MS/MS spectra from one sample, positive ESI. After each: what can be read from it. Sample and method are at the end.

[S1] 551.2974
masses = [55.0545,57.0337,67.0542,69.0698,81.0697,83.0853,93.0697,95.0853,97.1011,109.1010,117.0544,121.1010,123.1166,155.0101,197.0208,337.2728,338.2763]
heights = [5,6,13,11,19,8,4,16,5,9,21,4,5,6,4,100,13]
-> Tentative composition C26H48O10P+. Retention time: 6.5 min.
Assigned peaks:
  55.0545 = C4H7+
  57.0337 = C3H5O+
  67.0542 = C5H7+
  69.0698 = C5H9+
  81.0697 = C6H9+
  83.0853 = C6H11+
  93.0697 = C7H9+
  95.0853 = C7H11+
  97.1011 = C7H13+
  109.1010 = C8H13+
  117.0544 = C5H9O3+
  123.1166 = C9H15+
  155.0101 = C3H8O5P+
  197.0208 = C5H10O6P+
  337.2728 = C21H37O3+

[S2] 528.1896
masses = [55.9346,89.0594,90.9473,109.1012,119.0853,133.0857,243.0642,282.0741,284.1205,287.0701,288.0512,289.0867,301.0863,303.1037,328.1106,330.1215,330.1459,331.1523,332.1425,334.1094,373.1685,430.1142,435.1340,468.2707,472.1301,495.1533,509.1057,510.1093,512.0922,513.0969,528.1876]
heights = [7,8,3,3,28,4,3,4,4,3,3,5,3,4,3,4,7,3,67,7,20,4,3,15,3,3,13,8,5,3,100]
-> Likely Adavivint, CC(C)CC(=O)Nc1cncc(-c2ccc3[nH]nc(-c4nc5c(-c6cccc(F)c6)cncc5[nH]4)c3c2)c1 or a close isomer (C29H24FN7O, [M+Na]+). This scan alone may not settle the call. Estimated probability 0.72. Retention time: 6.5 min.
Assigned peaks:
  109.1012 = C8H13+
  119.0853 = C9H11+
  282.0741 = C15H9N5Na+
  287.0701 = C15H9FN4Na+
  303.1037 = C18H12FN4+
  334.1094 = C18H13FN5O+
  528.1876 = C29H24FN7NaO+ precursor
Candidates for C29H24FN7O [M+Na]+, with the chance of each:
  Adavivint, CC(C)CC(=O)Nc1cncc(-c2ccc3[nH]nc(-c4nc5c(-c6cccc(F)c6)cncc5[nH]4)c3c2)c1, p=0.44
  something else, p=0.56

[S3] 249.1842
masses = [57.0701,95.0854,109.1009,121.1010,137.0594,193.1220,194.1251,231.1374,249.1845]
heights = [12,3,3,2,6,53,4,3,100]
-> Likely 3',5'-Bis(tert-butyl)-4'-hydroxyacetophenone, CC(=O)c1cc(C(C)(C)C)c(O)c(C(C)(C)C)c1 (C16H24O2, [M+H]+). Estimated probability 0.71. Retention time: 6.5 min.
Assigned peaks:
  57.0701 = C4H9+ (*C(C)(C)C)
  95.0854 = C7H11+
  109.1009 = C8H13+
  137.0594 = C8H9O2+
  193.1220 = C12H17O2+ (*c1cc(C(C)=O)cc(C(C)(C)C)c1O)
  249.1845 = C16H25O2+ precursor
Candidates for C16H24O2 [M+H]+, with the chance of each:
  3',5'-Bis(tert-butyl)-4'-hydroxyacetophenone, CC(=O)c1cc(C(C)(C)C)c(O)c(C(C)(C)C)c1, p=0.71
  1-(3,5-ditert-butyl-2-hydroxyphenyl)ethanone, CC(=O)c1cc(C(C)(C)C)cc(C(C)(C)C)c1O, p=0.03
  7-tert-butyl-2,2,8-trimethyl-3,4-dihydrochromen-6-ol, Cc1c2c(cc(O)c1C(C)(C)C)CCC(C)(C)O2, p=0.03
  something else, p=0.23

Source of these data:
Sample origin: Alternaria
MS platform: Q Exactive
Extract: ethyl acetate
Time: 3 weeks
Material: fungal culture extract
Method: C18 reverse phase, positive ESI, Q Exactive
Study: Chemical and Genetic Fungal Diversity
